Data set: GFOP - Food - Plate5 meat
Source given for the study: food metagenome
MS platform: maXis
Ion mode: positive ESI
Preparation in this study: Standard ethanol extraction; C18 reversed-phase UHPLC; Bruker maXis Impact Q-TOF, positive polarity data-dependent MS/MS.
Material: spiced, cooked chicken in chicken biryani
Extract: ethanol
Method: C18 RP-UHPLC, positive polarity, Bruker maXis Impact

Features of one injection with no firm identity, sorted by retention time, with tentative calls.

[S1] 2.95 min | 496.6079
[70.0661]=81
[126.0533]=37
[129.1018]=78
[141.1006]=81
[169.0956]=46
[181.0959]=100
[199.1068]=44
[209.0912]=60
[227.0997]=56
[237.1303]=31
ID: Small ions: 70.0661 C4H8N+.

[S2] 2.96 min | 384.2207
[84.0808]=15 = C5H10N+
[86.0957]=32 = C5H12N+
[110.0708]=39 = C5H8N3+
[129.1006]=44
[156.0752]=100 = C6H10N3O2+
[169.1315]=20
[239.1468]=28
[240.1336]=20 = C11H18N3O3+ (loss of C6H12N2O2)
[269.1595]=22 = C12H21N4O3+ (loss of C5H9NO2)
[272.1575]=17 = C12H22N3O4+ (loss of C5H8N2O)
ID: C17H30N5O5+; most likely C17H29N5O5 as [M+H]+. No structure assigned. Confidence 0.81.
Ranked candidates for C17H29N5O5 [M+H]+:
CC(C)CC(NC(=O)C(N)C(C)CO)C(=O)NC(Cc1cnc[nH]1)C(=O)O (in silico), p=14%
CCC(C)C(NC(=O)C(N)C(C)CO)C(=O)NC(Cc1cnc[nH]1)C(=O)O (in silico), p=4%
not listed, p=82%

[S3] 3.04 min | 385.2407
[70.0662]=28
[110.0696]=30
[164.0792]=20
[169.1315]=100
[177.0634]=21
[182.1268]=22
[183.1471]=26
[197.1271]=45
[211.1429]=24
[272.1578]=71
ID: No confident match or formula.

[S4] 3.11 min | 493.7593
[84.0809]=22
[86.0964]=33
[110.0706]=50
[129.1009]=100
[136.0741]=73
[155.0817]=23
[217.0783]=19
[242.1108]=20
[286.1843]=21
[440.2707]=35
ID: Small ions: 86.0964 C5H12N+, 84.0809 C5H10N+.

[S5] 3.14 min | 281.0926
[88.0213]=25 = C3H6NS+ (loss of C10H11NO3)
[103.0530]=5 = C8H7+ (loss of C5H10N2O3S)
[109.0741]=4
[110.0702]=6
[120.0795]=100 = C8H10N+ (loss of C5H7NO3S)
[121.0831]=7
[131.0485]=6 = C9H7O+ (loss of C4H10N2O2S)
[132.0800]=24 = C9H10N+ (loss of C4H7NO3S)
[166.0847]=13 = C9H12NO2+ (loss of C4H5NOS)
[178.0840]=5 = C10H12NO2+ (loss of C3H5NOS)
ID: Likely 3-phenyl-2-(1,3-thiazolidine-4-carbonylamino)propanoic acid, O=C(O)C(Cc1ccccc1)NC(=O)C1CSCN1 or a close isomer (C13H16N2O3S, [M+H]+). Class: Carboxylic acids and derivatives. Confidence 0.71.
Ranked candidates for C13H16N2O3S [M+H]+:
3-phenyl-2-(1,3-thiazolidine-4-carbonylamino)propanoic acid, O=C(O)C(Cc1ccccc1)NC(=O)C1CSCN1, p=71%
not listed, p=29%

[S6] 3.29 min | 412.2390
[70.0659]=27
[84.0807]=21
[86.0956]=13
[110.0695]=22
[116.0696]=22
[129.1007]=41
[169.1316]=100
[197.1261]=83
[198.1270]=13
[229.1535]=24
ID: Small ions: 116.0696 C5H10NO2+, 86.0956 C5H12N+, 84.0807 C5H10N+, 70.0659 C4H8N+.

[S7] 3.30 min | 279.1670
[69.0713]=6
[86.0962]=100 = C5H12N+ (loss of C10H11NO3)
[87.0989]=5
[103.0528]=3
[107.0479]=4 = C7H7O+ (loss of C8H16N2O2)
[120.0792]=72 = C8H10N+ (loss of C7H13NO3)
[121.0820]=7
[131.0477]=3
[149.0576]=3
[166.0841]=18
ID: Likely H-Ile-Phe, CCC(C)C(N)C(=O)NC(Cc1ccccc1)C(=O)O or a close isomer (C15H22N2O3, [M+H]+). Class: Carboxylic acids and derivatives. Confidence 0.72.
Ranked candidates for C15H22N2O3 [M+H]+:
H-Ile-Phe, CCC(C)C(N)C(=O)NC(Cc1ccccc1)C(=O)O, p=35%
H-Leu-Phe-OH, CC(C)CC(N)C(=O)NC(Cc1ccccc1)C(=O)O, p=22%
not listed, p=43%

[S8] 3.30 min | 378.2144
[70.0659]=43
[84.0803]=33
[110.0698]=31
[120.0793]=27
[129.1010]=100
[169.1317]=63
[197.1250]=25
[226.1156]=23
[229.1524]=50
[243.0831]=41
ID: Small ions: 84.0803 C5H10N+, 70.0659 C4H8N+.

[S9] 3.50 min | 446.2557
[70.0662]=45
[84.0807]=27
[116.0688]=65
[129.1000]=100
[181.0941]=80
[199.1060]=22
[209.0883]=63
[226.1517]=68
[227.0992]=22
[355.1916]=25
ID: Losses from the precursor: C3H9NO2 to 355.1916. Small ions: 116.0688 C5H10NO2+, 84.0807 C5H10N+.

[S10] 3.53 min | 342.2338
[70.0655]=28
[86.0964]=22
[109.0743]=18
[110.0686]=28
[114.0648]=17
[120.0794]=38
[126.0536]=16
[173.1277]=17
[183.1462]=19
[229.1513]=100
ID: Small ions: 114.0648 C4H8N3O+, 86.0964 C5H12N+, 70.0655 C4H8N+.

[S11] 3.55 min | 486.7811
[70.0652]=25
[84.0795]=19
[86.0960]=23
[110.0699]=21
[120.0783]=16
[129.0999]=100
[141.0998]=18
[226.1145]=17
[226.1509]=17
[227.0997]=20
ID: Small ions: 86.0960 C5H12N+, 84.0795 C5H10N+, 70.0652 C4H8N+.

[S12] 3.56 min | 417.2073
[70.0649]=15 = C4H8N+
[84.0803]=9 = C5H10N+
[110.0694]=17
[116.0696]=12 = C5H10NO2+
[120.0783]=29
[127.0847]=90 = C6H11N2O+
[129.0998]=31
[155.0792]=100
[156.0778]=16
[302.1453]=9
ID: C21H29N4O5+; most likely C21H28N4O5 as [M+H]+. No structure assigned. Class: Polypeptides. Confidence 0.91.
Ranked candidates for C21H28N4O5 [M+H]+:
NCC(=O)N1CCCC1C(=O)NC(Cc1ccccc1)C(=O)N1CCCC1C(=O)O (in silico), p=21%
not listed, p=79%

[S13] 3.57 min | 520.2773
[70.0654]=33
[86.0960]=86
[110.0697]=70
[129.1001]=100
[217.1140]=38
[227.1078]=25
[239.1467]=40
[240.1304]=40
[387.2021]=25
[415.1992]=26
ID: Small ions: 86.0960 C5H12N+, 70.0654 C4H8N+.

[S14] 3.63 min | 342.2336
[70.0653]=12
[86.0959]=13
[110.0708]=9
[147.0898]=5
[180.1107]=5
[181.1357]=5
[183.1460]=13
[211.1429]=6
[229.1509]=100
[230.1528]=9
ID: Small ions: 86.0959 C5H12N+, 70.0653 C4H8N+.

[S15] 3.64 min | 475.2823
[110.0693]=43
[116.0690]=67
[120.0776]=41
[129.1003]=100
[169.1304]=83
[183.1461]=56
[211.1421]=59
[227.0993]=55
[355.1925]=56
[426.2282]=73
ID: Small ions: 116.0690 C5H10NO2+.

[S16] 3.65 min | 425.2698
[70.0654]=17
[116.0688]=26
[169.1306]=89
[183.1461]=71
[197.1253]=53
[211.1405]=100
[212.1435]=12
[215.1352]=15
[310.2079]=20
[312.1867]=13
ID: Small ions: 116.0688 C5H10NO2+, 70.0654 C4H8N+.

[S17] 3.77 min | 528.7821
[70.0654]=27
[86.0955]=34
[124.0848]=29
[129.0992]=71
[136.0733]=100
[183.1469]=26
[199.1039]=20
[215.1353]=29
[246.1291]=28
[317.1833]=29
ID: Small ions: 86.0955 C5H12N+, 70.0654 C4H8N+.

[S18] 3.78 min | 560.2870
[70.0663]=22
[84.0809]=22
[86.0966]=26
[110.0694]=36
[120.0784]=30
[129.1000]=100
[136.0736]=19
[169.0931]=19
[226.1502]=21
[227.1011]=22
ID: Small ions: 86.0966 C5H12N+, 84.0809 C5H10N+.

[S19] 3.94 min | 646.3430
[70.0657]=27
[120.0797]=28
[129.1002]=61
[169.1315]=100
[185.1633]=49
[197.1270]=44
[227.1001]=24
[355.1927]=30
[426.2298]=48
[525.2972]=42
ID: Small ions: 70.0657 C4H8N+.

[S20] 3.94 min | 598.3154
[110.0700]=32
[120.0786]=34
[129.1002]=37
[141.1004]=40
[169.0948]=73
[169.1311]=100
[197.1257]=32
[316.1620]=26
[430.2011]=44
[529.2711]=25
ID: Not annotated.

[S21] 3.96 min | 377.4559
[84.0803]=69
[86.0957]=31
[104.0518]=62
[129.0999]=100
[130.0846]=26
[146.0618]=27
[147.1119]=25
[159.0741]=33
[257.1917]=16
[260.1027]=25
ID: Small ions: 86.0957 C5H12N+, 84.0803 C5H10N+.

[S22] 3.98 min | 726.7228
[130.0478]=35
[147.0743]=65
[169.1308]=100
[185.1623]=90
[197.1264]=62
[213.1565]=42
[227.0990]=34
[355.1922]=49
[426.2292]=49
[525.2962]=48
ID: No annotation.

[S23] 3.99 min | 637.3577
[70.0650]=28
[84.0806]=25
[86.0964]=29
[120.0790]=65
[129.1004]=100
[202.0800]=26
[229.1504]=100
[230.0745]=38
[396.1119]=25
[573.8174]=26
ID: Small ions: 86.0964 C5H12N+, 84.0806 C5H10N+, 70.0650 C4H8N+.

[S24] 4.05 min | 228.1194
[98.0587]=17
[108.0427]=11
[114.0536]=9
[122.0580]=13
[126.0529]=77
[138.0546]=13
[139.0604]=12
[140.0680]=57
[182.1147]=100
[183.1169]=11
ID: Tentative formulas, best first: C9H19NNaO4+ 0.14. Losses from the precursor: CH2O2 to 182.1147.

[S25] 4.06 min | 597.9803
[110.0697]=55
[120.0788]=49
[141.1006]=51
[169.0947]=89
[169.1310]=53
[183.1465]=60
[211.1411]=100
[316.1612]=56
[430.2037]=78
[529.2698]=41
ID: Unassigned.

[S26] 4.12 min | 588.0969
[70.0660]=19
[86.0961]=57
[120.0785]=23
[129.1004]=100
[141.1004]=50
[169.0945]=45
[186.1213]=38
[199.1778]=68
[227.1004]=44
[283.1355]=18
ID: Small ions: 86.0961 C5H12N+, 70.0660 C4H8N+.

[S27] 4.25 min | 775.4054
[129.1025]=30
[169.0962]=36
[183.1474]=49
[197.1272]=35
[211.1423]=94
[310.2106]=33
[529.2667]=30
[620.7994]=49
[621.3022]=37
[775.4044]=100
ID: Small ions: 129.1025 C6H13N2O+.

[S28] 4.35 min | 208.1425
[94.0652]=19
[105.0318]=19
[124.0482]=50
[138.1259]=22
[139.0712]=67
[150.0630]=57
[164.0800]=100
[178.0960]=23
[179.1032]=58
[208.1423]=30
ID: Unassigned.

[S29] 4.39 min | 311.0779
[92.0491]=21 = C6H6N+
[108.0437]=37 = C6H6NO+
[154.0602]=12 = C6H8N3O2+ (loss of C6H7NO2S)
[155.0672]=9
[156.0098]=37 = C6H6NO2S+ (loss of C6H9N3O2)
[156.0753]=100 = C6H10N3O2+ (loss of C6H5NO2S)
[173.0568]=8
[218.0205]=7 = C6H8N3O4S+ (loss of C6H7N)
[245.1005]=10 = C12H13N4O2+ (loss of H2O2S)
[311.0782]=16 = precursor
ID: Likely Sulfadimethoxine, COc1cc(NS(=O)(=O)c2ccc(N)cc2)nc(OC)n1 (C12H14N4O4S, [M+H]+). Class: Benzene and substituted derivatives. Confidence 0.79.
Ranked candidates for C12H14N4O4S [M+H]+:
Sulfadimethoxine, COc1cc(NS(=O)(=O)c2ccc(N)cc2)nc(OC)n1, p=79%
sulphamoprine, COc1cc(OC)nc(NS(=O)(=O)c2ccc(N)cc2)n1, p=9%
Sulfadoxine, COc1ncnc(NS(=O)(=O)c2ccc(N)cc2)c1OC, p=5%
not listed, p=7%

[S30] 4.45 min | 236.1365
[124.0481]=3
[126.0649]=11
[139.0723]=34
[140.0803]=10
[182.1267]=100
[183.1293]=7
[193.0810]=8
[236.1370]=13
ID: Tentative formulas, best first: C12H18N3O2+ 0.21.

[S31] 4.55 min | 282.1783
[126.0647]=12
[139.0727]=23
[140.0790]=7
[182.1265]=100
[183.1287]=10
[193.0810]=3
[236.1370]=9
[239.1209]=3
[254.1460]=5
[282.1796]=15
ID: Tentative formulas, best first: C14H24N3O3+ 0.18.

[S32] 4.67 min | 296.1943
[126.0673]=12
[152.0791]=15
[166.0974]=9 = C8H12N3O+ (loss of C7H14O2)
[182.1259]=36
[194.1280]=19 = C10H16N3O+ (loss of C5H10O2)
[207.1336]=13
[208.1422]=15 = C11H18N3O+ (loss of C4H8O2)
[250.1896]=100 = C14H24N3O+ (loss of CH2O2)
[251.1904]=16
[296.1945]=41 = precursor
ID: C15H26N3O3+; most likely C15H25N3O3 as [M+H]+. No structure assigned. Class: Carboxylic acids and derivatives. Confidence 0.78.

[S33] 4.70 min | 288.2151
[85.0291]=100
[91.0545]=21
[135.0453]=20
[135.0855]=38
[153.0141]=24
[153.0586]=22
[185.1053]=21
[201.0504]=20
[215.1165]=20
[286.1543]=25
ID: The ion is C15H30NO4+.

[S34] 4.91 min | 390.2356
[114.0652]=100 = C4H8N3O+
[115.0678]=5
[137.0582]=41 = C8H9O2+
[138.0626]=3
[390.2349]=24 = precursor
ID: Tentative composition C21H32N3O4+. Another ion of the same compound would help confirm this. Confidence 0.74.
